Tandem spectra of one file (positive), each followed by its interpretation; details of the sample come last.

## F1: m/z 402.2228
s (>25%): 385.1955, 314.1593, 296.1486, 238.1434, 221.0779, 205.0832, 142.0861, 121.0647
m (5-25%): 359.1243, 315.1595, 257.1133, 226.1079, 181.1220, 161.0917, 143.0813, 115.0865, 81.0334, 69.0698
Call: Best ion formula, uncertain: C18H32N3O7+. Observed at 2.4 min.
Annotated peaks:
- 69.0698: C5H9+
- 81.0334: C5H5O+
- 115.0865: C5H11N2O+
- 121.0647: C8H9O+
- 142.0861: C7H12NO2+
- 143.0813: C6H11N2O2+
- 161.0917: C6H13N2O3+
- 181.1220: C11H17O2+
- 226.1079: C11H16NO4+
- 238.1434: C13H20NO3+
- 257.1133: C11H17N2O5+
- 296.1486: C15H22NO5+
- 314.1593: C15H24NO6+ (loss of C3H8N2O)
- 385.1955: C18H29N2O7+ (loss of NH3)

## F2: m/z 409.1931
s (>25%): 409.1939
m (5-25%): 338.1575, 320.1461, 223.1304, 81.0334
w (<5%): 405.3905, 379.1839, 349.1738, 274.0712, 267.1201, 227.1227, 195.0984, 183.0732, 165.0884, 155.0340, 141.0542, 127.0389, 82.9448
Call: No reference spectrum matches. Formula: undetermined. Small ions: 155.0340 C7H7O4+, 141.0542 C7H9O3+, 127.0389 C6H7O3+, 81.0334 C5H5O+. Observed at 2.2 min.

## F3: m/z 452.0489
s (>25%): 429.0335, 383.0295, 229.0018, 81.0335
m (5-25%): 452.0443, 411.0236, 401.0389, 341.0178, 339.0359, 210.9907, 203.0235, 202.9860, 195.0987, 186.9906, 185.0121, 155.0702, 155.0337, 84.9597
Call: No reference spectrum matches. Formula: undetermined. Small ions: 155.0702 C8H11O3+, 155.0337 C7H7O4+, 81.0335 C5H5O+. Observed at 2.1 min.

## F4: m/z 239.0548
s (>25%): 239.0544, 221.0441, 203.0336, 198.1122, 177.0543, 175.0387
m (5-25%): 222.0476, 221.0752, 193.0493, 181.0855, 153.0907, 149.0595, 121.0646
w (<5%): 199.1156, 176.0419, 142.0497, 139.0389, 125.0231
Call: C11H11O6+; most likely C11H10O6 as [M+H]+. No structure assigned. Observed at 2.3 min.
Annotated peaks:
- 121.0646: C8H9O+
- 149.0595: C9H9O2+ (loss of C2H2O4)
- 175.0387: C10H7O3+ (loss of CH2O2 + H2O)
- 177.0543: C10H9O3+ (loss of CH2O3)
- 193.0493: C10H9O4+ (loss of CH2O2)
- 203.0336: C11H7O4+ (loss of 2 H2O)
- 221.0441: C11H9O5+ (loss of H2O)
- 239.0544: C11H11O6+ (precursor)

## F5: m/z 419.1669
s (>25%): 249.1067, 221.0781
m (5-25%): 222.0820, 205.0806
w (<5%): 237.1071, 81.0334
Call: Best ion formula, uncertain: C20H28NaO8+. Observed at 2.2 min.
Annotated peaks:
- 81.0334: C5H5O+
- 221.0781: C10H14NaO4+

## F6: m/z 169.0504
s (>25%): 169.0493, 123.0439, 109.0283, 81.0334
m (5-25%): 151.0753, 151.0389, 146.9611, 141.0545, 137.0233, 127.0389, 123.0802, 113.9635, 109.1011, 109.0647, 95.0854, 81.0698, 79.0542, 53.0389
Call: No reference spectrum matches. Formula: undetermined. Mass differences fit CO to 141.0545, CH4O to 137.0233, CH2O2 to 123.0439, C2H4O2 to 109.0283. Small ions: 141.0545 C7H9O3+, 127.0389 C6H7O3+, 123.0439 C7H7O2+, 109.0647 C7H9O+, 109.0283 C6H5O2+, 81.0698 C6H9+, 81.0334 C5H5O+, 79.0542 C6H7+, 53.0389 C4H5+. Observed at 1.7 min.

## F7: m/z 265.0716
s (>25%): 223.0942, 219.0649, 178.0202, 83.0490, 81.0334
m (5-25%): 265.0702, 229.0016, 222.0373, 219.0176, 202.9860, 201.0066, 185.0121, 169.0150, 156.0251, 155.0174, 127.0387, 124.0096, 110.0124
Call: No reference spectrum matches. Formula: undetermined. Small ions: 127.0387 C6H7O3+, 83.0490 C5H7O+, 81.0334 C5H5O+. Observed at 2.1 min.

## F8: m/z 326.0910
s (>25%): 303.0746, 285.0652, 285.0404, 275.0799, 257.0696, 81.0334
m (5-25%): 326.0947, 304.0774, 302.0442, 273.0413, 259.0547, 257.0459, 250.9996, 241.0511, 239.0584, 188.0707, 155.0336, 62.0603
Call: Likely metal adduct ion. Observed at 1.9 min.

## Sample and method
Sample origin: Alternaria
Acquired on: Q Exactive
Preparation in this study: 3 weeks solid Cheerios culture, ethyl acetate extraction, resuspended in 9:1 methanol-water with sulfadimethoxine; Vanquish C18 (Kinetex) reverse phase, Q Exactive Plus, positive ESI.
Material: fungal culture extract
Extract: ethyl acetate
Time: 3 weeks
Method: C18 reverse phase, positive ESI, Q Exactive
Dataset: Chemical and Genetic Fungal Diversity
Accession: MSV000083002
